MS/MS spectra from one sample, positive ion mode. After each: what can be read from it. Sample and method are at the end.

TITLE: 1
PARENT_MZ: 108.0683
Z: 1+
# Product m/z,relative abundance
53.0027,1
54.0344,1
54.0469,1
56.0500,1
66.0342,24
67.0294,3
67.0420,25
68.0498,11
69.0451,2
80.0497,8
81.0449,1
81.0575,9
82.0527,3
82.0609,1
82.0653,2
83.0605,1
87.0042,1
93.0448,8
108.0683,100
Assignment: Neutral losses: HCN to 81.0575. Fragments with one fitting formula: 93.0448 C5H5N2+, 81.0449 C4H5N2+, 80.0497 C5H6N+, 69.0451 C3H5N2+, 68.0498 C4H6N+, 67.0294 C3H3N2+, 66.0342 C4H4N+. No confident formula. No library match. RT 422 s.

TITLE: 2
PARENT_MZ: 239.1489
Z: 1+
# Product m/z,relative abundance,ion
55.0547,10,C4H7+ (loss of C6H16O6)
59.0496,12,C3H7O+ (loss of C7H16O5)
62.9822,12,
68.0621,7,
69.0702,23,C5H9+ (loss of C5H14O6)
73.0287,25,C3H5O2+ (loss of C7H18O4)
83.0857,13,C6H11+ (loss of C4H12O6)
84.1092,6,
89.0598,100,C4H9O2+ from *CCOCCO
90.9767,66,
91.8888,10,
95.0492,8,C6H7O+ (loss of C4H16O5)
97.1012,16,C7H13+ (loss of C3H10O6)
100.1121,24,
105.0336,19,C7H5O+ (loss of C3H18O5)
111.1169,12,C8H15+ (loss of C2H8O6)
112.0509,7,
121.1014,17,C9H13+ (loss of CH10O6)
123.0807,18,C8H11O+ (loss of C2H12O5)
133.0862,49,C6H13O3+ from *CCOCCOCCO
139.1121,8,C9H15O+ (loss of CH8O5)
163.0755,9,
167.1542,9,
195.1234,17,C8H19O5+ (loss of C2H4O)
198.2223,18,
200.0926,7,
223.1705,8,
Assignment: Likely pentaethylene glycol, OCCOCCOCCOCCOCCO (C10H22O6, [M+H]+). Class: Organooxygen compounds. RT 416 s.
Structure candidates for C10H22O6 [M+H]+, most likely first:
pentaethylene glycol, OCCOCCOCCOCCOCCO (83%)
not listed (17%)

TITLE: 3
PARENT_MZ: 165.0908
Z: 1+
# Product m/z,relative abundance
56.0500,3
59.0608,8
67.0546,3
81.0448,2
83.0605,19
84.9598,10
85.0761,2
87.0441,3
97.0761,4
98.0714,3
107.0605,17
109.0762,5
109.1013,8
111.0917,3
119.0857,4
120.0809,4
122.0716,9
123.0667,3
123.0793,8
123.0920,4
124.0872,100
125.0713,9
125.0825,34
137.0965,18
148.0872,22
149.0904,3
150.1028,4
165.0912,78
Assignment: Ion formula probably C10H13O2+. This scan alone may not settle the call. RT 410 s.

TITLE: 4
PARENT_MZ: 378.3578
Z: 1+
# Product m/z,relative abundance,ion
55.0547,2,
57.0704,100,C4H9+
58.0737,4,
59.0496,42,C3H7O+
69.0702,4,C5H9+
71.0858,82,C5H11+
72.0891,6,
83.0857,3,
85.1013,63,C6H13+
86.1046,3,
89.0598,5,
90.9767,4,
97.0649,2,
97.1013,3,
99.0441,2,
99.1170,6,C7H15+
107.9670,3,
111.1170,3,
113.1326,4,C8H17+
117.0912,10,C6H13O2+
151.0969,3,
169.1950,3,
184.8896,3,
185.0114,2,
227.2372,3,
285.2793,4,
337.1826,4,
361.3312,5,C21H45O4+ (loss of NH3)
Assignment: [M+NH4]+ of C21H44O4; a weak lead is 1-[1-(1-dodecoxypropan-2-yloxy)propan-2-yloxy]propan-2-ol, CCCCCCCCCCCCOCC(C)OCC(C)OCC(C)O or something close to it. RT 424 s.
Structure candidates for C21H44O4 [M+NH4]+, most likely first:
1-[1-(1-dodecoxypropan-2-yloxy)propan-2-yloxy]propan-2-ol, CCCCCCCCCCCCOCC(C)OCC(C)OCC(C)O (69%)
2-[2-(2-dodecoxypropoxy)propoxy]propan-1-ol, CCCCCCCCCCCCOC(C)COC(C)COC(C)CO (8%)
not listed (23%)

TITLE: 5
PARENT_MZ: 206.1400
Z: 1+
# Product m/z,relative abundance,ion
73.0651,100,
80.9480,28,
83.0606,29,C4H7N2+ (loss of C6H9N3)
95.0603,24,C5H7N2+ (loss of C5H9N3)
97.0761,27,C5H9N2+ (loss of C5H7N3)
98.0714,21,C4H8N3+ (loss of C6H8N2)
107.0605,18,C6H7N2+ (loss of C4H9N3)
109.0763,33,C6H9N2+ (loss of C4H7N3)
110.0716,30,C5H8N3+ (loss of C5H8N2)
111.0918,30,C6H11N2+ (loss of C4H5N3)
112.0871,29,C5H10N3+ (loss of C5H6N2)
122.0716,48,C6H8N3+ (loss of C4H8N2)
123.0919,28,C7H11N2+ (loss of C3H5N3)
124.0872,70,C6H10N3+ (loss of C4H6N2)
137.0827,55,C6H9N4+ (loss of C4H7N)
138.1030,20,C7H12N3+ (loss of C3H4N2)
148.0871,38,C8H10N3+ (loss of C2H6N2)
150.1028,20,C8H12N3+ (loss of C2H4N2)
163.0978,35,C8H11N4+ (loss of C2H5N)
164.0932,42,C7H10N5+ (loss of C3H6)
164.1183,28,C9H14N3+ (loss of CH2N2)
165.0769,31,
165.1136,79,C8H13N4+ (loss of C2H3N)
166.0977,26,
166.1091,25,C7H12N5+ (loss of C3H4)
179.0928,23,
189.1138,30,C10H13N4+ (loss of NH3)
206.1405,58,C10H16N5+ (precursor)
Assignment: Ion formula probably C10H16N5+. RT 433 s.

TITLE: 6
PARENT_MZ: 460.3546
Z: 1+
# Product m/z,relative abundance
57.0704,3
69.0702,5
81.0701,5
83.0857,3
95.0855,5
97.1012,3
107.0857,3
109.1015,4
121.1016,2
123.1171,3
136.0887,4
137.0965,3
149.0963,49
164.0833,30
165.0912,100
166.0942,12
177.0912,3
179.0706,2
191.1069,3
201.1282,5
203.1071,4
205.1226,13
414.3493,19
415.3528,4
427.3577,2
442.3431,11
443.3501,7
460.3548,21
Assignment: Neutral losses: H2O to 442.3431, CH2O2 to 414.3493. Formula candidates: C27H46N3O3+ 0.53; C25H51NO4P+ 0.35. The first would be C27H45N3O3 as [M+H]+. Assuming C27H46N3O3+: assigned ions: 442.3431 C27H44N3O2+, 414.3493 C26H44N3O+, 205.1226 C13H17O2+, 201.1282 C14H17O+, 165.0912 C10H13O2+, 149.0963 C10H13O+, 95.0855 C7H11+, 81.0701 C6H9+, 69.0702 C5H9+. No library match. RT 426 s.

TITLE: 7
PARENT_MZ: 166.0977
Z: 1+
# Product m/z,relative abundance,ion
56.0499,4,C3H6N+ (loss of C5H6N2O)
59.0608,10,C2H7N2+ (loss of C6H5NO)
70.0654,6,C4H8N+ (loss of C4H4N2O)
81.0448,5,C4H5N2+ (loss of C4H7NO)
82.0653,3,
83.0605,15,C4H7N2+ (loss of C4H5NO)
84.0558,4,
84.0809,5,C5H10N+ (loss of C3H2N2O)
84.9599,4,
85.0761,6,C4H9N2+ (loss of C4H3NO)
97.0761,4,
98.0714,5,C4H8N3+ (loss of C4H4O)
107.0605,10,C6H7N2+ (loss of C2H5NO)
109.0762,14,C6H9N2+ (loss of C2H3NO)
111.0918,8,C6H11N2+ (loss of C2HNO)
120.0810,3,
122.0714,9,C6H8N3+ (loss of C2H4O)
123.0793,8,
123.0917,6,C7H11N2+ (loss of HNCO)
124.0872,97,C6H10N3+ (loss of C2H2O)
125.0824,100,
126.1027,4,
138.1030,3,
148.0872,13,C8H10N3+ (loss of H2O)
149.0710,3,
149.0824,4,
150.1027,15,
166.0976,41,C8H12N3O+ (precursor)
Assignment: Ion C8H12N3O+, likely [M+H]+ of C8H11N3O; structure open. This scan alone may not settle the call. RT 420 s.
Structure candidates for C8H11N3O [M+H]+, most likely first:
N-(2,5-dimethylpyrimidin-4-yl)acetamide, CC(=O)Nc1nc(C)ncc1C (in silico) (8%)
CC(=O)Nc1cnc(C)nc1C (in silico) (4%)
CC(=O)Nc1nc(C)cnc1C (in silico) (3%)
not listed (85%)

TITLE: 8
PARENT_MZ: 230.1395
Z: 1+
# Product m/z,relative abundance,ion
93.0700,3,C7H9+ (loss of C5H7N5)
100.1207,3,
107.0605,3,C6H7N2+ (loss of C6H9N3)
121.9663,5,
124.0874,3,C6H10N3+ (loss of C6H6N2)
128.1630,3,
130.9668,8,
132.9649,4,
137.0964,4,
145.9777,5,
147.0671,3,C7H7N4+ (loss of C5H9N)
148.0874,16,C8H10N3+ (loss of C4H6N2)
148.9880,3,
149.0826,6,C7H9N4+ (loss of C5H7N)
172.0870,6,C10H10N3+ (loss of C2H6N2)
175.0972,3,C9H11N4+ (loss of C3H5N)
184.8892,8,
187.0980,4,C10H11N4+ (loss of C2H5N)
188.0934,3,C9H10N5+ (loss of C3H6)
188.1062,8,C10H12N4+•
189.1137,8,C10H13N4+ (loss of C2H3N)
190.0974,4,
190.1092,4,C9H12N5+ (loss of C3H4)
191.0241,3,
195.1380,7,
212.1653,3,
214.0810,4,
230.1401,100,C12H16N5+ (precursor)
Assignment: Ion formula probably C12H16N5+. This scan alone may not settle the call. RT 428 s.

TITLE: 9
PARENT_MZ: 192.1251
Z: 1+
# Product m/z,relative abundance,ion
68.0499,17,C4H6N+ (loss of C5H8N4)
83.0607,20,C4H7N2+ (loss of C5H7N3)
85.0763,19,C4H9N2+ (loss of C5H5N3)
87.0443,20,
95.0606,20,C5H7N2+ (loss of C4H7N3)
97.0763,16,C5H9N2+ (loss of C4H5N3)
98.0715,15,C4H8N3+ (loss of C5H6N2)
108.0559,14,C5H6N3+ (loss of C4H8N2)
109.0762,51,C6H9N2+ (loss of C3H5N3)
110.0715,44,C5H8N3+ (loss of C4H6N2)
111.0796,21,
111.0918,33,C6H11N2+ (loss of C3H3N3)
112.0871,40,C5H10N3+ (loss of C4H4N2)
119.0496,20,
124.0871,31,C6H10N3+ (loss of C3H4N2)
133.0648,17,
134.0716,27,C7H8N3+ (loss of C2H6N2)
135.0445,18,
135.0922,15,C8H11N2+ (loss of CH3N3)
136.0876,33,C7H10N3+ (loss of C2H4N2)
148.0875,18,C8H10N3+ (loss of CH4N2)
149.0824,51,C7H9N4+ (loss of C2H5N)
150.0907,22,C7H10N4+•
150.1027,49,C8H12N3+ (loss of CH2N2)
151.0981,76,C7H11N4+ (loss of C2H3N)
153.1140,20,C7H13N4+ (loss of C2HN)
175.0983,34,C9H11N4+ (loss of NH3)
192.1248,100,C9H14N5+ (precursor)
Assignment: Ion formula probably C9H14N5+. RT 424 s.

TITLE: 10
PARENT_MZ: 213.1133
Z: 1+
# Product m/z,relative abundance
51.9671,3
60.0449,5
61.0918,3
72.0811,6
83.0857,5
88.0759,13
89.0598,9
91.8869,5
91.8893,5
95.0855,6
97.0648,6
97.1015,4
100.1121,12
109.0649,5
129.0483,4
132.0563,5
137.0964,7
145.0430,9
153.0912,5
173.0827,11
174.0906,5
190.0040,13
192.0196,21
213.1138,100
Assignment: Ion formula probably C12H13N4+. This ion alone may not settle the call. RT 410 s.

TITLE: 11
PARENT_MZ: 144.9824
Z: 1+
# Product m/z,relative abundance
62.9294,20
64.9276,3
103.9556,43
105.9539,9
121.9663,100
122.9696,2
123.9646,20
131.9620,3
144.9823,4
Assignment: Likely inorganic or metal-containing ion. RT 429 s.

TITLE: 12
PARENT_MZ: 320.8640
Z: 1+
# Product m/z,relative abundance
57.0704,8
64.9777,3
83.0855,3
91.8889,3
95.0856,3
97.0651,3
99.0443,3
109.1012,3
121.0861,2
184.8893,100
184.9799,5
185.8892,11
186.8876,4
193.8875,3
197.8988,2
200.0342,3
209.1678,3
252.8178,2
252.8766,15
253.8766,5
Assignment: Likely inorganic or metal-containing ion. RT 417 s.

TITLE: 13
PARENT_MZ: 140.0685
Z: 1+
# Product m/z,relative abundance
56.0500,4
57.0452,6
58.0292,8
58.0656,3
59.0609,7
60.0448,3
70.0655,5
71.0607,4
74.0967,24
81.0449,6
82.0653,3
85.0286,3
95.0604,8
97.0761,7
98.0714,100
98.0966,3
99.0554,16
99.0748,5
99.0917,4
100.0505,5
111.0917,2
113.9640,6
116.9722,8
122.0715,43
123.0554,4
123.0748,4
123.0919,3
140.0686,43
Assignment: Fragments with one fitting formula: 100.0505 C3H6N3O+, 99.0554 C4H7N2O+, 98.0714 C4H8N3+, 95.0604 C5H7N2+, 81.0449 C4H5N2+, 70.0655 C4H8N+, 59.0609 C2H7N2+, 58.0292 C2H4NO+. No confident formula. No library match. RT 413 s.

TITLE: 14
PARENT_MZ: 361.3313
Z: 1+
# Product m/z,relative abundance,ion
55.0547,2,
57.0340,2,
57.0704,59,C4H9+
58.0737,3,
59.0496,20,C3H7O+
71.0858,49,C5H11+
72.0891,3,
85.1013,29,C6H13+
86.1046,2,
90.9767,100,
97.0649,3,
117.0913,4,C6H13O2+
123.0808,2,
158.9641,43,
226.9516,13,
Assignment: Ion formula probably C21H45O4+. RT 424 s.
Structure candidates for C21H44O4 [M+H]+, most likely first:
1-[1-(1-dodecoxypropan-2-yloxy)propan-2-yloxy]propan-2-ol, CCCCCCCCCCCCOCC(C)OCC(C)OCC(C)O (45%)
not listed (55%)

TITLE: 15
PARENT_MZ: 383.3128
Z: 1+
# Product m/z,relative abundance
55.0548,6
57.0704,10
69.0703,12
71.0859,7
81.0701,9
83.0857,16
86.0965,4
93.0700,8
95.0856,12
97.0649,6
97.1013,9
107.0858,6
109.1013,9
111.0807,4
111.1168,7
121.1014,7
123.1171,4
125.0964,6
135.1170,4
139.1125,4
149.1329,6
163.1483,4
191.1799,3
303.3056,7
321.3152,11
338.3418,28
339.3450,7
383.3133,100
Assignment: Fragments with one fitting formula: 163.1483 C12H19+, 149.1329 C11H17+, 139.1125 C9H15O+, 135.1170 C10H15+, 125.0964 C8H13O+, 123.1171 C9H15+, 121.1014 C9H13+, 111.1168 C8H15+, 111.0807 C7H11O+, 109.1013 C8H13+, 107.0858 C8H11+, 97.1013 C7H13+, 97.0649 C6H9O+, 95.0856 C7H11+, 93.0700 C7H9+, 86.0965 C5H12N+, 83.0857 C6H11+, 81.0701 C6H9+, 71.0859 C5H11+, 69.0703 C5H9+, 57.0704 C4H9+, 55.0548 C4H7+. No confident formula. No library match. RT 424 s.

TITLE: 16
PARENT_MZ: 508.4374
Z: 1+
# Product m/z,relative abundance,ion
55.0547,3,
57.0704,5,C4H9+
69.0702,12,C5H9+
71.0859,4,C5H11+
81.0701,4,C6H9+
83.0857,7,C6H11+
90.9767,5,
95.0856,4,C7H11+
97.1013,5,C7H13+
109.1014,4,C8H13+
111.1172,3,
149.0964,6,C10H13O+
158.9642,3,
163.1121,8,C11H15O+
165.0912,100,C10H13O2+
166.0946,6,
177.0914,2,
191.1070,6,C12H15O2+
203.1069,2,
203.1435,3,
205.1228,13,C13H17O2+
219.1388,2,
231.1380,3,
289.2164,2,
346.2812,2,
427.3575,38,C29H47O2+ (loss of C2H11NO2)
428.3600,12,
486.4973,2,
Assignment: Ion C31H58NO4+, likely [M+NH4]+ of C31H54O4; structure open. RT 411 s.

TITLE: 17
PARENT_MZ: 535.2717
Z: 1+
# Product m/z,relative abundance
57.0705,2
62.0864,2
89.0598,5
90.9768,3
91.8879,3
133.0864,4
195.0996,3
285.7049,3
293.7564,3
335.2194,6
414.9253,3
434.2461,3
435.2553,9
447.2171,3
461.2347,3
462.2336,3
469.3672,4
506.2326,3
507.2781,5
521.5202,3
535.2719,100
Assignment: Neutral losses: CO to 507.2781. Fragments with one fitting formula: 133.0864 C6H13O3+, 89.0598 C4H9O2+, 57.0705 C4H9+. No confident formula. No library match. RT 424 s.

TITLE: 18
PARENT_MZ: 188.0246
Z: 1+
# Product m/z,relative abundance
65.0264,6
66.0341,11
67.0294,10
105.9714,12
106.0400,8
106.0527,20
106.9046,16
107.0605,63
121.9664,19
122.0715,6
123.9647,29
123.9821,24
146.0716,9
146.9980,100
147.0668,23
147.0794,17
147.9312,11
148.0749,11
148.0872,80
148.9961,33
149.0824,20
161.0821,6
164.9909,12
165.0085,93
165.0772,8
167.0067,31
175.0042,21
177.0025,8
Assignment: Probably not a sample metabolite as such: iron adduct ion, FeC5H12N2O2+. RT 432 s.

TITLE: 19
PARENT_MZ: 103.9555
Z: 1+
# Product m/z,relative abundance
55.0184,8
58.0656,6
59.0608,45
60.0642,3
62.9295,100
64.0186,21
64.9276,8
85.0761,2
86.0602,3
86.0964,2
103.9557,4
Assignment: No confident formula. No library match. RT 411 s.

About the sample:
Sample origin: Homo sapiens
Mass spectrometer: Q Exactive
Study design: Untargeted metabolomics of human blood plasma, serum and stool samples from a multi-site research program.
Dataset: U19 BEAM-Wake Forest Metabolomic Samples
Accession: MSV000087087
